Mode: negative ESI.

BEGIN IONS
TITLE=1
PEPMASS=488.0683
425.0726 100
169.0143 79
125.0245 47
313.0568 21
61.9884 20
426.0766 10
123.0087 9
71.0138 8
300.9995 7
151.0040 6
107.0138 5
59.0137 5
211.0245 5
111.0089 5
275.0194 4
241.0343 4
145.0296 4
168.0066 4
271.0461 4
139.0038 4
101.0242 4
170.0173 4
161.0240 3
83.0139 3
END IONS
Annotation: Small ions: 169.0143 C7H5O5-, 125.0245 C6H5O3-, 71.0138 C3H3O2-, 59.0137 C2H3O2-. Energy setting: 27.5.

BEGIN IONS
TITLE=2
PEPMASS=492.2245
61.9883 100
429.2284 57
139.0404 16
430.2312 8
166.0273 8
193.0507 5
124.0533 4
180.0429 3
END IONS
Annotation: Small ions: 139.0404 C7H7O3-. Ranked ion formulas (unconfirmed): C25H34NO9- 0.85. Energy setting: 27.5.

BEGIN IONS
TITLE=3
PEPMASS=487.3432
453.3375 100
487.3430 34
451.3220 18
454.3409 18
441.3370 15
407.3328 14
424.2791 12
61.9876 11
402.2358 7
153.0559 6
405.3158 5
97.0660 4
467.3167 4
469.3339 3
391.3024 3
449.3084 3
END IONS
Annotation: Losses from the precursor: 2 H2O to 451.3220. Fragment formulas: 451.3220 C30H43O3-, 441.3370 C29H45O3-, 407.3328 C29H43O-, 153.0559 C8H9O3-. Composition C30H47O5-; not identified further. Energy setting: 27.5.

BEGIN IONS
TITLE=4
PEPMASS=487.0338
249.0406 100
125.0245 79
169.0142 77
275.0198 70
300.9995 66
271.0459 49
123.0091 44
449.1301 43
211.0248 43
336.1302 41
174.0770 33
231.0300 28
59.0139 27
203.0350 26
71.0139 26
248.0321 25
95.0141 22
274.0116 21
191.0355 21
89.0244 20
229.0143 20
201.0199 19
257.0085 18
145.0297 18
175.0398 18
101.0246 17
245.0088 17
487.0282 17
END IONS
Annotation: Small ions: 125.0245 C6H5O3-, 101.0246 C4H5O3-, 95.0141 C5H3O2-, 89.0244 C3H5O3-, 71.0139 C3H3O2-, 59.0139 C2H3O2-. Often a marker: 89.0244 (lactate); isomers are possible. Energy setting: 27.5.

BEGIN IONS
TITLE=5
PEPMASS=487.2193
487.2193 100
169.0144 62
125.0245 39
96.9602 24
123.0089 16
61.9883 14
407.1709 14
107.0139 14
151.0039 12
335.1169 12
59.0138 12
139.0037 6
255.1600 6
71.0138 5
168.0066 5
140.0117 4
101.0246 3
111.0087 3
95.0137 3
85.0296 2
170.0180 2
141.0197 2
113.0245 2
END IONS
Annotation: Assigned ions: 407.1709 C21H27O8-, 169.0144 C7H5O5-, 125.0245 C6H5O3-, 59.0138 C2H3O2-. Tentative composition C23H35O11-. Confidence 0.79. Energy setting: 27.5.

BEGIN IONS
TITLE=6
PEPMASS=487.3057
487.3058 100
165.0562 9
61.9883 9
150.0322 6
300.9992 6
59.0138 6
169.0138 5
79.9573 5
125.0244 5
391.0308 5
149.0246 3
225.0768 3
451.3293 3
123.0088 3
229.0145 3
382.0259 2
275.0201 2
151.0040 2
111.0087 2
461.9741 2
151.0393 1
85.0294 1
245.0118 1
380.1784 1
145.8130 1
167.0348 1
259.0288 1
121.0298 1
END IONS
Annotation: Losses from the precursor: HCl to 451.3293. Small ions: 125.0244 C6H5O3-, 111.0087 C5H3O3-, 85.0294 C4H5O2-, 59.0138 C2H3O2-. Energy setting: 27.5.

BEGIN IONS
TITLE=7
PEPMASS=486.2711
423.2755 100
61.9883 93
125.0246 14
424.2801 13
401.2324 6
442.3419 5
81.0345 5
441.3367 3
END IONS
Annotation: Ranked ion formulas (unconfirmed): C24H40NO9- 0.88. Assuming C24H40NO9-: assigned ions: 125.0246 C6H5O3-, 81.0345 C5H5O-. Energy setting: 27.5.

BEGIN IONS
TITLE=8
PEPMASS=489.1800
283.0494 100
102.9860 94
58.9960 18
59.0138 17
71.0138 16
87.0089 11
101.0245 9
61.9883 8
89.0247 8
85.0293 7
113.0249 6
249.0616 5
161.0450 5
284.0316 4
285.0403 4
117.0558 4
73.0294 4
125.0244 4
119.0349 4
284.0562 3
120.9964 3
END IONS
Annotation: Small ions: 113.0249 C5H5O3-, 101.0245 C4H5O3-, 89.0247 C3H5O3-, 87.0089 C3H3O3-, 85.0293 C4H5O2-, 71.0138 C3H3O2-, 59.0138 C2H3O2-. Energy setting: 27.5.

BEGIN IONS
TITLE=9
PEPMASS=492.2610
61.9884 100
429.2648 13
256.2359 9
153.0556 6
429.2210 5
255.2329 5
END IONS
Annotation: Peaks explained: 255.2329 C16H31O2-, 153.0556 C8H9O3-. Tentative composition C26H38NO8-. Confidence 0.57. Energy setting: 27.5.

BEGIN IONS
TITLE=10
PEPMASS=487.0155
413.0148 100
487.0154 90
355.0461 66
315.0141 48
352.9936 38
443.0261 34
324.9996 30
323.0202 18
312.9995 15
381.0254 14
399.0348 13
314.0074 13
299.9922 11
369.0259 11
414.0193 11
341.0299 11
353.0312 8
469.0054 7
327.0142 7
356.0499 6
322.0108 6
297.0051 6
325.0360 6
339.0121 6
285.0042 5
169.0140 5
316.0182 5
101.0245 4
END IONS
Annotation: Losses from the precursor: CO2 to 443.0261, C2H2O3 to 413.0148. Energy setting: 27.5.

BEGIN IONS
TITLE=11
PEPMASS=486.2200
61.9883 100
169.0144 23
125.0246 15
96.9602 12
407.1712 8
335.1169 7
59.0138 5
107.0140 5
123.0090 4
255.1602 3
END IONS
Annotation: Small ions: 125.0246 C6H5O3-, 59.0138 C2H3O2-. Ranked ion formulas (unconfirmed): C19H36NO13- 0.58; C20H40NO8S2- 0.38. Energy setting: 27.5.

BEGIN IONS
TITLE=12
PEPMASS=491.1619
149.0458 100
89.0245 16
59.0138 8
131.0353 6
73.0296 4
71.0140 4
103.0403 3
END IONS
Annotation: Small ions: 149.0458 C5H9O5-, 131.0353 C5H7O4-, 89.0245 C3H5O3-, 59.0138 C2H3O2-. Often a marker: 89.0245 (lactate); isomers are possible. Ranked ion formulas (unconfirmed): C30H23N2O5- 0.21. Energy setting: 27.5.

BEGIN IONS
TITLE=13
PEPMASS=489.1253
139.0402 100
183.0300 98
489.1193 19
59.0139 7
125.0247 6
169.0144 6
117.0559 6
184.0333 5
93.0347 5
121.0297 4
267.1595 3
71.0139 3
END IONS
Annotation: Fragments: 183.0300 C8H7O5-, 169.0144 C7H5O5-, 139.0402 C7H7O3-, 125.0247 C6H5O3-, 117.0559 C5H9O3-, 59.0139 C2H3O2-. Tentative composition C20H25O14-. Confidence 0.89. Energy setting: 27.5.

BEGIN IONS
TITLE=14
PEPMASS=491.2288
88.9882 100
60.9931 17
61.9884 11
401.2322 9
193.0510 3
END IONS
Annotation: Assigned ions: 88.9882 C2HO4-, 60.9931 CHO3-. Tentative composition C26H35O9-. Confidence 0.83. Energy setting: 27.5.

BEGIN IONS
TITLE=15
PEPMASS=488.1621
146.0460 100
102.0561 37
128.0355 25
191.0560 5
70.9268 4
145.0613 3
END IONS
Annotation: Small ions: 146.0460 C5H8NO4-, 128.0355 C5H6NO3-, 102.0561 C4H8NO2-. Energy setting: 27.5.

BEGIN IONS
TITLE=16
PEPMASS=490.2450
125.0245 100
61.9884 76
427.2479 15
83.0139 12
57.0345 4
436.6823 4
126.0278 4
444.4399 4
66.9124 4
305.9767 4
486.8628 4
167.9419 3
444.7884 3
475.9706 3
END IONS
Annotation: Small ions: 125.0245 C6H5O3-, 83.0139 C4H3O2-. Ranked ion formulas (unconfirmed): C26H36NO8- 0.81. Energy setting: 27.5.

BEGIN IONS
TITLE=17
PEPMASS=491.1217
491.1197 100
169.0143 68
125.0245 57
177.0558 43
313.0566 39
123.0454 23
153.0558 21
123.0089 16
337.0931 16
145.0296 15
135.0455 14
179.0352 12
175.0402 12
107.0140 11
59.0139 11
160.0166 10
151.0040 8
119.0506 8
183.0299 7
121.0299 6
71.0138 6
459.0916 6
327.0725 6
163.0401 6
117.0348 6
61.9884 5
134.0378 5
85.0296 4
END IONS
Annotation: Small ions: 153.0558 C8H9O3-, 125.0245 C6H5O3-, 123.0454 C7H7O2-, 85.0296 C4H5O2-, 71.0138 C3H3O2-, 59.0139 C2H3O2-. Energy setting: 27.5.

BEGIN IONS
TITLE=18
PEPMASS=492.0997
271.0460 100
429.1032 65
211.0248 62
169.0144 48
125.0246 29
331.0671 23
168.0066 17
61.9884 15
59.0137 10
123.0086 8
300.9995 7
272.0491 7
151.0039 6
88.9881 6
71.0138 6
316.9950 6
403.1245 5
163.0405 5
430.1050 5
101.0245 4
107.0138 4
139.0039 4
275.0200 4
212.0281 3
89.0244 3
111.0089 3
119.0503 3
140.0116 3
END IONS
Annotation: Small ions: 125.0246 C6H5O3-, 71.0138 C3H3O2-, 59.0137 C2H3O2-. Energy setting: 27.5.

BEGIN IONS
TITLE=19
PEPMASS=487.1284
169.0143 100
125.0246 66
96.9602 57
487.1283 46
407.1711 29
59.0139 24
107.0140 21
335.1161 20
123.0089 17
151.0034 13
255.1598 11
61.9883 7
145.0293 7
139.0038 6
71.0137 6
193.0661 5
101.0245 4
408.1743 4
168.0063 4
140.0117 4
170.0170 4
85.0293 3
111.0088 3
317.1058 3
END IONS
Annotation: Losses from the precursor: SO3 to 407.1711. Small ions: 125.0246 C6H5O3-, 71.0137 C3H3O2-, 59.0139 C2H3O2-. Energy setting: 27.5.

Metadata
Species named by the depositors: Syzygium hancei
Instrument: Q Exactive
Data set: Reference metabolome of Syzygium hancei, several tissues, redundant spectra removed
